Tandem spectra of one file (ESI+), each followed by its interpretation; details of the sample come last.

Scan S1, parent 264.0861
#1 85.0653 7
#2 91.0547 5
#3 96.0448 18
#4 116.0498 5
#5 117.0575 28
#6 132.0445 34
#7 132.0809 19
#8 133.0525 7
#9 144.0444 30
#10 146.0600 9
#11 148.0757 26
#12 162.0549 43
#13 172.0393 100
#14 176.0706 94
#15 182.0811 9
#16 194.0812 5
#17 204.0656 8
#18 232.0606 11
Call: Neutral losses: CH4O to 232.0606, C5H8O4 to 132.0445. Fragment formulas: 176.0706 C10H10NO2+, 172.0393 C10H6NO2+, 162.0549 C9H8NO2+, 148.0757 C9H10NO+, 144.0444 C9H6NO+, 132.0445 C8H6NO+. Ion C13H14NO5+, likely [M+H]+ of C13H13NO5; structure open. Confidence 0.84. RT = 4.8 min

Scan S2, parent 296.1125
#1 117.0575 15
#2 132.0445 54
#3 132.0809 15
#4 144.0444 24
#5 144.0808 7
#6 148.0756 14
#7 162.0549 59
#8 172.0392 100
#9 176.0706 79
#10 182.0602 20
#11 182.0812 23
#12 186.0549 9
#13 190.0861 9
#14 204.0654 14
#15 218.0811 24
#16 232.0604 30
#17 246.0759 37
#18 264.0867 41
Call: Neutral losses: CH4O to 264.0867. Fragments: 264.0867 C13H14NO5+, 246.0759 C13H12NO4+, 232.0604 C12H10NO4+, 176.0706 C10H10NO2+, 162.0549 C9H8NO2+, 132.0445 C8H6NO+. Ion C14H18NO6+, likely [M+H]+ of C14H17NO6; structure open. Confidence 0.93. RT = 4.8 min

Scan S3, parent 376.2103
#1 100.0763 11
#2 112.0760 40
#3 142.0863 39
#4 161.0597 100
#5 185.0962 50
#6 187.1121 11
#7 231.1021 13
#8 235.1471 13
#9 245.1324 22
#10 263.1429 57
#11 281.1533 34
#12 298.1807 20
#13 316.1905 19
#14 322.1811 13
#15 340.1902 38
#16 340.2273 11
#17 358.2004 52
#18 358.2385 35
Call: Neutral losses: H2O to 358.2004, 2 H2O to 340.1902, C2H4O2 to 316.1905. Tentative formulas, best first: C21H30NO5+ (score 0.73, explains 91%). Top candidate: [M+H]+ of C21H29NO5. Assuming C21H30NO5+: main product ions: 263.1429 C19H19O+, 161.0597 C10H9O2+. RT = 4.8 min

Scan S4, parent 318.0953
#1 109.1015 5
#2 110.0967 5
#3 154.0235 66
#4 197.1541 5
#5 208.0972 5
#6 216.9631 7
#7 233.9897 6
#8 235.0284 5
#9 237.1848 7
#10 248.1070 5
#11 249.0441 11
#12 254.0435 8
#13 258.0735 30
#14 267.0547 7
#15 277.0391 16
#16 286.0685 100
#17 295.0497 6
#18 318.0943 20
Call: Neutral losses: CH4O to 286.0685, C2H4O2 to 258.0735. Best ion formula, uncertain: C14H17NNaO6+. Confidence 0.80. RT = 4.9 min

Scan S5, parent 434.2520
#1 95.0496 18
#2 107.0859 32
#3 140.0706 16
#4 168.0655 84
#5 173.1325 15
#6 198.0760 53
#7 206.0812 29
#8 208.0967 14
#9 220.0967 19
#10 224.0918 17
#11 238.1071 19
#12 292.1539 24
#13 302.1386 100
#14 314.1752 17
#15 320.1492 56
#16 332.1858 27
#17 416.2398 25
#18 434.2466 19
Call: Neutral losses: H2O to 416.2398. Peaks explained: 302.1386 C17H20NO4+, 168.0655 C8H10NO3+. Ion C24H36NO6+, likely [M+H]+ of C24H35NO6; structure open. Confidence 0.84. RT = 4.9 min

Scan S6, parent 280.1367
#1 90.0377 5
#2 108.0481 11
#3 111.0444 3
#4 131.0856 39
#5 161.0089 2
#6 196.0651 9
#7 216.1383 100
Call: Fragment formulas: 216.1383 C14H18NO+, 131.0856 C10H11+, 108.0481 C3H10NOS+. Ion C15H22NO2S+, likely [M+H]+ of C15H21NO2S; structure open. Confidence 0.78. RT = 4.9 min

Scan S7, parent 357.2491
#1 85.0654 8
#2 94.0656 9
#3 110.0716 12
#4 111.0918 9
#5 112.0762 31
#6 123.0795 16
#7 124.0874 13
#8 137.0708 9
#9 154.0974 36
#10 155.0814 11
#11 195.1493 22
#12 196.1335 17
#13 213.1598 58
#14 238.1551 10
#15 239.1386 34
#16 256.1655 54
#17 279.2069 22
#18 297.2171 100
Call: Assigned ions: 297.2171 C16H29N2O3+, 256.1655 C12H22N3O3+, 213.1598 C11H21N2O2+. Ion C17H33N4O4+, likely [M+H]+ of C17H32N4O4; structure open. Confidence 0.73. RT = 4.9 min

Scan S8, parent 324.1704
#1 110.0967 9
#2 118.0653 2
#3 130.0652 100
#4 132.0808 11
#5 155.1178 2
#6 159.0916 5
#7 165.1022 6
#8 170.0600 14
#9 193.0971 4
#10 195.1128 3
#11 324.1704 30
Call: Assigned ions: 170.0600 C11H8NO+, 130.0652 C9H8N+. Ion C19H22N3O2+, likely [M+H]+ of C19H21N3O2; structure open. Confidence 0.81. RT = 4.9 min

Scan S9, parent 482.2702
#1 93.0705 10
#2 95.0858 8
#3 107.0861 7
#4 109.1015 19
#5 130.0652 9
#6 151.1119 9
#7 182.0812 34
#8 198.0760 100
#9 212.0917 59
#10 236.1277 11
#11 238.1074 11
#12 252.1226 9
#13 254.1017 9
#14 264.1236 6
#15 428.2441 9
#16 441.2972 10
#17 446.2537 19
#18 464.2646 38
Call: By mass alone: 130.0652 C9H8N+, 109.1015 C8H13+, 107.0861 C8H11+, 95.0858 C7H11+, 93.0705 C7H9+. RT = 4.9 min

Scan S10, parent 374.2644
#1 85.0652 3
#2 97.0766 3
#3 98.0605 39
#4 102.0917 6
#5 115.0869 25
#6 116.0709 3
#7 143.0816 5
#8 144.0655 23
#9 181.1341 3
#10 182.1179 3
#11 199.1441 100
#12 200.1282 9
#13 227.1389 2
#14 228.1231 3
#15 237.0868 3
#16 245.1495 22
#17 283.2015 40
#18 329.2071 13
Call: Neutral losses: C2H7N to 329.2071, C3H9NO2 to 283.2015. By mass alone: 144.0655 C6H10NO3+, 143.0816 C6H11N2O2+, 115.0869 C5H11N2O+, 102.0917 C5H12NO+, 98.0605 C5H8NO+. Tentative formulas, best first: C18H36N3O5+ (score 0.21, explains 95%). RT = 4.9 min

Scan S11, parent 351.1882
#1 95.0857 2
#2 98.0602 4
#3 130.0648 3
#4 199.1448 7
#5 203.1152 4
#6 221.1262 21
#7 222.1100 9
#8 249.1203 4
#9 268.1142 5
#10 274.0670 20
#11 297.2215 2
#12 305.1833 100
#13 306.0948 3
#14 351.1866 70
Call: Neutral losses: CH2O2 to 305.1833. Tentative formulas, best first: C13H27N4O7+ (score 0.30, explains 79%). RT = 5.0 min

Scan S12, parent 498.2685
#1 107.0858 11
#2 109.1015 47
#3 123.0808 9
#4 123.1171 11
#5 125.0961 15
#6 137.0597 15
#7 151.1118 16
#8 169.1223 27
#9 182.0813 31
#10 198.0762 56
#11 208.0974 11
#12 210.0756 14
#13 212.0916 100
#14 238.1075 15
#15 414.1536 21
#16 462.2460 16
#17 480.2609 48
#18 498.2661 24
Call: Neutral losses: 2 H2O to 462.2460. Tentative formulas, best first: C25H40NO9+ (score 0.77, explains 91%). Assuming C25H40NO9+: peaks explained: 212.0916 C10H14NO4+, 198.0762 C9H12NO4+. RT = 5.0 min

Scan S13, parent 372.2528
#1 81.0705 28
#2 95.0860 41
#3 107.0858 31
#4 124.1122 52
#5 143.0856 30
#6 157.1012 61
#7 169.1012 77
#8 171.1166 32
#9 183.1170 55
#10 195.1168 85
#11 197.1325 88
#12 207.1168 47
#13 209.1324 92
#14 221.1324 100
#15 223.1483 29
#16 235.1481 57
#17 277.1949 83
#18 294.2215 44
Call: Fragments: 209.1324 C16H17+, 197.1325 C15H17+. Ion formula C23H34NO3+; adduct and structure open. Confidence 0.96. RT = 5.0 min

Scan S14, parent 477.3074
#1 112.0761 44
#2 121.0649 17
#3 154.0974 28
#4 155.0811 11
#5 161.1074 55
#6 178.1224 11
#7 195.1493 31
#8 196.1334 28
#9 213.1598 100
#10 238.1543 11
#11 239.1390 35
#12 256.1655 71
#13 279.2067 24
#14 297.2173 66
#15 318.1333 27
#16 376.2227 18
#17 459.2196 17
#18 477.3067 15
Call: Assigned ions: 256.1655 C12H22N3O3+, 213.1598 C11H21N2O2+. Best ion formula, uncertain: C25H41N4O5+. Confidence 0.56. RT = 5.0 min

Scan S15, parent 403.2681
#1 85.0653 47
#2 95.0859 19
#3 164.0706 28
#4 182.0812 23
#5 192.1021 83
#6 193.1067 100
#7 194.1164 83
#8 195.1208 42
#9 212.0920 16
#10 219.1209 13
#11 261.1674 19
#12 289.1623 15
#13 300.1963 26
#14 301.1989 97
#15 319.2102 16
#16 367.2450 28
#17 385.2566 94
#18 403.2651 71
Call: Neutral losses: H2O to 385.2566. Best ion formula, uncertain: C24H36NO4+. The selected precursor is its M+1 isotope peak. RT = 5.0 min

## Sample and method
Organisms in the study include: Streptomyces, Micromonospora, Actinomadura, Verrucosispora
Acquired on: Q Exactive
Extract: ethyl acetate
Time: 7 days
Method: Q Exactive, C18, positive mode
Material: bacterial culture crude extract
Medium: medium A1
Strain: PTE-034
Project: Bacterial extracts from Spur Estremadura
